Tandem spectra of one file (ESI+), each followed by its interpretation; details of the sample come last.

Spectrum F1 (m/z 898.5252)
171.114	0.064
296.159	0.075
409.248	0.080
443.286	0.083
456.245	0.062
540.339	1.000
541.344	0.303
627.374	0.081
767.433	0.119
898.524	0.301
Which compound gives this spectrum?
Tentative composition C41H72N9O13+. Confidence 0.57. Retention 228 s.
Assigned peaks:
- 409.248: C25H33N2O3+
- 898.524: C41H72N9O13+ (precursor)

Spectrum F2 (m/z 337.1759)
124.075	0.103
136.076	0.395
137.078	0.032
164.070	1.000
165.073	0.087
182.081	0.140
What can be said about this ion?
Tentative composition C17H25N2O5+. Confidence 0.54. Retention 229 s.
Assigned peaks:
- 124.075: C7H10NO+
- 136.076: C8H10NO+
- 164.070: C9H10NO2+
- 182.081: C9H12NO3+

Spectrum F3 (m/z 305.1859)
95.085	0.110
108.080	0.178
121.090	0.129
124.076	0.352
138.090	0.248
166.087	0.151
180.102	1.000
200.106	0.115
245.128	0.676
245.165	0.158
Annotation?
Tentative composition C17H25N2O3+. Confidence 0.54. Retention 230 s.
Assigned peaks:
- 95.085: C7H11+
- 108.080: C7H10N+
- 124.076: C7H10NO+
- 166.087: C9H12NO2+
- 180.102: C10H14NO2+
- 200.106: C13H14NO+
- 245.128: C14H17N2O2+ (C3H8O lost)
- 245.165: C15H21N2O+ (C2H4O2 lost)

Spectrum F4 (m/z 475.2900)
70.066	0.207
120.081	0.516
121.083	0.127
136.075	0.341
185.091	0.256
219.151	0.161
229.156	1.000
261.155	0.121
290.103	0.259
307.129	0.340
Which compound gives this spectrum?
Tentative composition C25H39N4O5+. A better scan would help confirm this. Retention 232 s.

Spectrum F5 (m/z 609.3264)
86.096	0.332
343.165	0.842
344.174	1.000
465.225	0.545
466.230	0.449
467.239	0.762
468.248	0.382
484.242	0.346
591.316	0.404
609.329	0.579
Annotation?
Likely formula C33H44N4O7 ([M+H]+, ion C33H45N4O7+). Class: Tetrapyrroles and derivatives. A better scan would help confirm this. Confidence 0.89. Retention 237 s.
Assigned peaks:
- 86.096: C5H12N+
- 343.165: C19H23N2O4+
- 344.174: C19H24N2O4+•
- 465.225: C26H31N3O5+•
- 468.248: C26H34N3O5+
- 591.316: C33H43N4O6+ (H2O lost)
- 609.329: C33H45N4O7+ (precursor)

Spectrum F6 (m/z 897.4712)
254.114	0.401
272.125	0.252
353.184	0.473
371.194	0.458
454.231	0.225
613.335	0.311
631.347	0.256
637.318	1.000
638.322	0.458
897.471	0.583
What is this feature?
Tentative composition C44H65N8O12+. Confidence 0.69. Retention 241 s.
Assigned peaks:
- 272.125: C12H14N7O+
- 353.184: C17H21N8O+
- 637.318: C29H45N6O10+
- 897.471: C44H65N8O12+ (precursor)

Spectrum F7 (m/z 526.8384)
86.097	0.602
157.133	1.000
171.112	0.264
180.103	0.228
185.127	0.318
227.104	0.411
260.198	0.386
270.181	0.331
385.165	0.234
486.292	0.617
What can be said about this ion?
By mass alone: 157.133 C8H17N2O+, 86.097 C5H12N+. No formula scored well. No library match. Retention 241 s.

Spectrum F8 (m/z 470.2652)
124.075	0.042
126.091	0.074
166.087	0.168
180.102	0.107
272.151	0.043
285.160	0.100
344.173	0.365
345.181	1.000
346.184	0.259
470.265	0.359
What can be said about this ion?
By mass alone: 166.087 C9H12NO2+, 126.091 C7H12NO+. Candidate ion formulas, none certain: C26H36N3O5+ (81% of fragment height). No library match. Retention 242 s.

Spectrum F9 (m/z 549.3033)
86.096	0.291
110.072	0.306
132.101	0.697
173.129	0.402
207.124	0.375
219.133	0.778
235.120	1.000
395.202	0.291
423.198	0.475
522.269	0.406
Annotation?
By mass alone: 173.129 C8H17N2O2+, 86.096 C5H12N+. No formula scored well. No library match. Retention 245 s.

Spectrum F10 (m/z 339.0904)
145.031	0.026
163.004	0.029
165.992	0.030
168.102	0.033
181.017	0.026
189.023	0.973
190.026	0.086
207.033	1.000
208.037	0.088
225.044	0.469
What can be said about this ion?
Likely siloxane background ion. Confidence 0.95. Retention 246 s.

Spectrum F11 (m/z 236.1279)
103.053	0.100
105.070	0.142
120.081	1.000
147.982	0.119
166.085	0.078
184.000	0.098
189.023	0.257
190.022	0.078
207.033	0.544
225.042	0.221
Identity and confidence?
Tentative composition C13H18NO3+. The call may need more than this one scan. Much of the strong signal is not assigned to this ion. Retention 248 s.

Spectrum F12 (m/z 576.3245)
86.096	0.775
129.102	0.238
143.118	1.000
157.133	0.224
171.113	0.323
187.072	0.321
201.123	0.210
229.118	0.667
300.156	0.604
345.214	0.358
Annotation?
By mass alone: 171.113 C8H15N2O2+, 143.118 C7H15N2O+, 86.096 C5H12N+. Candidate ion formulas, none certain: C25H46N5O10+ (93% of fragment height). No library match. Retention 249 s.

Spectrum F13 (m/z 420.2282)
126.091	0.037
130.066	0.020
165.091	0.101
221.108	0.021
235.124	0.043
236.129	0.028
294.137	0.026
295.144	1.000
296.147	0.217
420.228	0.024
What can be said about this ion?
Tentative composition C25H30N3O3+. Confidence 0.71. Retention 250 s.
Assigned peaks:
- 165.091: C10H13O2+
- 235.124: C16H15N2+
- 295.144: C18H19N2O2+
- 420.228: C25H30N3O3+ (precursor)

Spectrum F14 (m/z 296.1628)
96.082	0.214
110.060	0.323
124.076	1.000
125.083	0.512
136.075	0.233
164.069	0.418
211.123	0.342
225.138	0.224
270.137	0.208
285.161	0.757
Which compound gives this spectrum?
By mass alone: 124.076 C7H10NO+, 110.060 C6H8NO+. No formula scored well. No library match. Retention 253 s.

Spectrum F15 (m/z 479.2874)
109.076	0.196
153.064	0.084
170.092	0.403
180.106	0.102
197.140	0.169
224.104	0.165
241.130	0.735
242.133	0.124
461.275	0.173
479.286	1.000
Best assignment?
Tentative composition C24H39N4O6+. Confidence 0.67. Retention 253 s.
Assigned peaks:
- 109.076: C6H9N2+
- 170.092: C7H12N3O2+
- 197.140: C9H17N4O+
- 224.104: C12H16O4+•
- 241.130: C10H17N4O3+
- 461.275: C24H37N4O5+ (H2O lost)
- 479.286: C24H39N4O6+ (precursor)

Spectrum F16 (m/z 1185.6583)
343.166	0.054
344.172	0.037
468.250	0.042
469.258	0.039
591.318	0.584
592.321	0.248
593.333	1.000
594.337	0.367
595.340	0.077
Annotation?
The ion is C66H89N8O12+. Another ion of the same compound would help confirm this. Much of the strong signal is not assigned to this ion. Retention 254 s.

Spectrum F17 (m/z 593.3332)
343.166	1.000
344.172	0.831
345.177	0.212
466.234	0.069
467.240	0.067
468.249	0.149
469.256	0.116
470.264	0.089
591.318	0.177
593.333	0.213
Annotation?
Likely formula C33H44N4O6 ([M+H]+, ion C33H45N4O6+). Class: Tetrapyrroles and derivatives. Confidence 0.88. Retention 255 s.
Ranked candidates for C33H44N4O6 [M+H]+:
- CCC1=C(C)C(=O)NC1CC1=NC(=Cc2[nH]c(CC3NC(=O)C(CC)C3C)c(C)c2CCC(=O)O)C(CCC(=O)O)=C1C (in silico): 0.12
- CCC=C(C)C(Cc1[nH]c(C=C2N=C(CC3NC(=O)C(C)=C3CC)C(C)=C2CCC(=O)O)c(CCC(=O)O)c1C)NC=O: 0.04
- other: 0.84
Assigned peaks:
- 343.166: C19H23N2O4+
- 344.172: C19H24N2O4+•
- 466.234: C26H32N3O5+
- 468.249: C26H34N3O5+
- 469.256: C26H35N3O5+•
- 470.264: C26H36N3O5+
- 593.333: C33H45N4O6+ (precursor)

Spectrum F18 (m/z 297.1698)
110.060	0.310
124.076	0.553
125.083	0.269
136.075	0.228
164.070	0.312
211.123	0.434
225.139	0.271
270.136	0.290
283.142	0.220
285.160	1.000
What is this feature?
By mass alone: 124.076 C7H10NO+, 110.060 C6H8NO+. No formula scored well. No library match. Retention 255 s.

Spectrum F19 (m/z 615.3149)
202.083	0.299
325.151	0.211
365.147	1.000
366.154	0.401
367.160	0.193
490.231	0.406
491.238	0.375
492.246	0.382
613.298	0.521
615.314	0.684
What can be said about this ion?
Tentatively Urobilinogen, CCC1=C(C)C(Cc2[nH]c(Cc3[nH]c(CC4NC(=O)C(C)=C4CC)c(C)c3CCC(=O)O)c(CCC(=O)O)c2C)NC1=O (C33H44N4O6, [M+Na]+). Class: Tetrapyrroles and derivatives. Confidence 0.62. Retention 255 s.
Ranked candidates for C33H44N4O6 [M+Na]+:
- Urobilinogen, CCC1=C(C)C(Cc2[nH]c(Cc3[nH]c(CC4NC(=O)C(C)=C4CC)c(C)c3CCC(=O)O)c(CCC(=O)O)c2C)NC1=O: 0.62
- CCC1=C(C)C(Cc2[nH]c(Cc3[nH]c(CC4NC(=O)C(CC)=C4C)c(C)c3CCC(=O)O)c(CCC(=O)O)c2C)NC1=O: 0.05
- other: 0.33
Assigned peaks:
- 202.083: C10H13NNaO2+
- 325.151: C14H21N4O5+
- 365.147: C19H22N2NaO4+
- 490.231: C26H33N3NaO5+
- 492.246: C26H35N3NaO5+
- 615.314: C33H44N4NaO6+ (precursor)

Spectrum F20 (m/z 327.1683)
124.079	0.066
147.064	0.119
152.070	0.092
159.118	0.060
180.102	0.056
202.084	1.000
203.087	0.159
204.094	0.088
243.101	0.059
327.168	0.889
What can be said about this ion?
Tentative composition C17H24N2NaO3+. Another ion of the same compound would help confirm this. Confidence 0.78. Retention 262 s.
Assigned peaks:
- 152.070: C8H10NO2+
- 180.102: C10H14NO2+
- 202.084: C10H13NNaO2+
- 243.101: C15H15O3+ (C2H9N2Na lost)
- 327.168: C17H24N2NaO3+ (precursor)

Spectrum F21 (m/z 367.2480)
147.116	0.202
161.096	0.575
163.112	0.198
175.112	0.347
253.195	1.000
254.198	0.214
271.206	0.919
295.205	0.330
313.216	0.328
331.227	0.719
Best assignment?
Tentatively Cortolone, CC12CCC(O)CC1CCC1C2C(=O)CC2(C)C1CCC2(O)C(O)CO (C21H34O5, [M+H]+). Class: Steroids and steroid derivatives. Confidence 0.56. Retention 265 s.
Ranked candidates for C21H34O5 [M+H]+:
- Cortolone, CC12CCC(O)CC1CCC1C2C(=O)CC2(C)C1CCC2(O)C(O)CO: 0.56
- other: 0.44
Assigned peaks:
- 147.116: C11H15+
- 161.096: C11H13O+
- 163.112: C11H15O+
- 175.112: C12H15O+
- 253.195: C19H25+
- 271.206: C19H27O+ (C2H8O4 lost)
- 295.205: C21H27O+ (H8O4 lost)
- 313.216: C21H29O2+ (3 H2O lost)
- 331.227: C21H31O3+ (2 H2O lost)

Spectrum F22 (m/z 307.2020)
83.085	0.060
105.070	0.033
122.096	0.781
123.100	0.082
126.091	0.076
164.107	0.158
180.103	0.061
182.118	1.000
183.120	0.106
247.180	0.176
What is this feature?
Tentative composition C17H27N2O3+. Confidence 0.51. Retention 271 s.
Assigned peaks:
- 83.085: C6H11+
- 122.096: C8H12N+
- 126.091: C7H12NO+
- 164.107: C10H14NO+
- 182.118: C10H16NO2+
- 247.180: C15H23N2O+ (C2H4O2 lost)

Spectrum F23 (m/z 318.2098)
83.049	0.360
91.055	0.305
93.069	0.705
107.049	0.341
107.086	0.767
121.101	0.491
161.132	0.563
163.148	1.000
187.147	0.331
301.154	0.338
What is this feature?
By mass alone: 107.049 C7H7O+, 83.049 C5H7O+. No formula scored well. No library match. Retention 273 s.

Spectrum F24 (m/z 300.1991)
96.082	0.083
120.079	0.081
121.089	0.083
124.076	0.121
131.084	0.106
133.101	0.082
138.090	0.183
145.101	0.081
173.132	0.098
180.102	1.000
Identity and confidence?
Candidate ion formulas, none certain: C16H30NO2S+ (52% of fragment height). If right, neutral C16H29NO2S, [M+H]+. Assuming C16H30NO2S+: main product ions: 180.102 C10H14NO2+, 173.132 C13H17+, 145.101 C11H13+, 133.101 C10H13+, 124.076 C7H10NO+. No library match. Retention 274 s.

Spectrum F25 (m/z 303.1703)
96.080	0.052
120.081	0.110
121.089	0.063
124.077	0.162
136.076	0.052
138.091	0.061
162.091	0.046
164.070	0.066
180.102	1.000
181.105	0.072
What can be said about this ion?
Tentative composition C17H23N2O3+. May be an in-source fragment. Confidence 0.53. Retention 275 s.
Assigned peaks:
- 96.080: C6H10N+
- 120.081: C8H10N+
- 136.076: C8H10NO+
- 138.091: C8H12NO+
- 162.091: C10H12NO+
- 164.070: C9H10NO2+
- 180.102: C10H14NO2+

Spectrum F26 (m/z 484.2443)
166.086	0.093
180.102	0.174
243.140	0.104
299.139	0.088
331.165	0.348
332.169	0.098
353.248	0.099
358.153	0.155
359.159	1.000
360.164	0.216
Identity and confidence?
Tentative composition C26H34N3O6+. Confidence 0.66. Retention 275 s.
Assigned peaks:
- 166.086: C9H12NO2+
- 180.102: C10H14NO2+
- 299.139: C17H19N2O3+
- 331.165: C18H23N2O4+
- 353.248: C24H33O2+
- 358.153: C19H22N2O5+•
- 359.159: C19H23N2O5+

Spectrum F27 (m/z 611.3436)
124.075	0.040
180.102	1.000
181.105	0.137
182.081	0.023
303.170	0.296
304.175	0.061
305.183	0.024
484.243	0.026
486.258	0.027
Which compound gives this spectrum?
Tentative composition C33H47N4O7+. Class: Tetrapyrroles and derivatives. Confidence 0.88. Retention 278 s.
Assigned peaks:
- 124.075: C7H10NO+
- 180.102: C10H14NO2+
- 303.170: C17H23N2O3+

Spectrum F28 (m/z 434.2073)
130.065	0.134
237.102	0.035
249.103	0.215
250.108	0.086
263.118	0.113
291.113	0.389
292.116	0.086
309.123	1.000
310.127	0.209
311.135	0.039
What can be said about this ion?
By mass alone: 130.065 C9H8N+. No formula scored well. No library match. Retention 279 s.

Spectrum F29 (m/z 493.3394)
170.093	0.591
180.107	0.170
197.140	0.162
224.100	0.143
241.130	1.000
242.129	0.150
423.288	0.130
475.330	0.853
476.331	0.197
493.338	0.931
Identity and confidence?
Losses from the precursor: H2O to 475.330. No formula scored well. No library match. Retention 280 s.

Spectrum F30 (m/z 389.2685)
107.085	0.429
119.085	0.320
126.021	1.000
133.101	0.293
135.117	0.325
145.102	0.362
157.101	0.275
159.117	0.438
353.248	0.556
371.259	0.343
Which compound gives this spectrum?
The ion is C24H37O4+. Class: Steroids and steroid derivatives. Confidence 1.00. Retention 281 s.
Assigned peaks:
- 107.085: C8H11+
- 119.085: C9H11+
- 133.101: C10H13+
- 135.117: C10H15+
- 145.102: C11H13+
- 157.101: C12H13+
- 159.117: C12H15+
- 353.248: C24H33O2+ (2 H2O lost)
- 371.259: C24H35O3+ (H2O lost)

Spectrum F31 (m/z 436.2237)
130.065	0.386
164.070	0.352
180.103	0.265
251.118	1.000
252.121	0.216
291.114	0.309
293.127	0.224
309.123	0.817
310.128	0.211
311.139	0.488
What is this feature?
Tentative composition C25H30N3O4+. A better scan would help confirm this. Confidence 0.64. Retention 281 s.
Assigned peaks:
- 130.065: C9H8N+
- 164.070: C9H10NO2+
- 251.118: C16H15N2O+
- 309.123: C18H17N2O3+
- 311.139: C18H19N2O3+

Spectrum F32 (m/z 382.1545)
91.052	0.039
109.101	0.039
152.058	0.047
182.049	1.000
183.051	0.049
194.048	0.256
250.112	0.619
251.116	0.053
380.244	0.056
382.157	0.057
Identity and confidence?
[M+H]+ of C16H23N5O4S, probably CSc1nc(NCC=C(C)C)c2ncn(C3OC(CO)C(O)C3O)c2n1. Class: Purine nucleosides. Confidence 0.77. Retention 282 s.
Ranked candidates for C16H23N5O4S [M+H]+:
- CSc1nc(NCC=C(C)C)c2ncn(C3OC(CO)C(O)C3O)c2n1: 0.77
- other: 0.23
Assigned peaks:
- 152.058: C5H6N5O+
- 182.049: C6H8N5S+
- 194.048: C6H12NO4S+
- 250.112: C11H16N5S+ from *n1cnc2c(NCC=C(C)C)nc(SC)nc21
- 382.157: C16H24N5O4S+ (precursor)

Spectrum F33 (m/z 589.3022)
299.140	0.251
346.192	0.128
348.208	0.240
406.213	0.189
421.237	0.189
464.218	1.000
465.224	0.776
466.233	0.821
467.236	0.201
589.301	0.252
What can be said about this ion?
Likely formula C33H40N4O6 ([M+H]+, ion C33H41N4O6+). Class: Tetrapyrroles and derivatives. Confidence 0.87. Retention 284 s.
Ranked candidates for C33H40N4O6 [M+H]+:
- CC=C1C(=CC2=NC(=Cc3[nH]c(CC4NC(=O)C(CC)=C4C)c(C)c3CCC(=O)O)C(CCC(=O)O)=C2C)NC(=O)C1C (in silico): 0.13
- other: 0.87
Assigned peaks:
- 299.140: C17H19N2O3+
- 406.213: C24H28N3O3+
- 464.218: C26H30N3O5+
- 465.224: C26H31N3O5+•
- 466.233: C26H32N3O5+
- 589.301: C33H41N4O6+ (precursor)

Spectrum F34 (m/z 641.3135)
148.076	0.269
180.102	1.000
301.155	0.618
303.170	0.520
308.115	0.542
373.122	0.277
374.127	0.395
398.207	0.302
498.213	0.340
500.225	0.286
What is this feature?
Candidate ion formulas, none certain: C35H44F3N4O2S+ (100% of fragment height). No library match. Retention 288 s.

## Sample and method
Species: Acinonyx jubatus
Acquired on: maXis
Preparation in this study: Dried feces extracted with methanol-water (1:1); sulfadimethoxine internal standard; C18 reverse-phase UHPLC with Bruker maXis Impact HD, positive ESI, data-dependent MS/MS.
This injection: material: feces; method: C18 positive ESI maXis; health: healthy; time: Day 7; treatment: diet change to new meat diet
Data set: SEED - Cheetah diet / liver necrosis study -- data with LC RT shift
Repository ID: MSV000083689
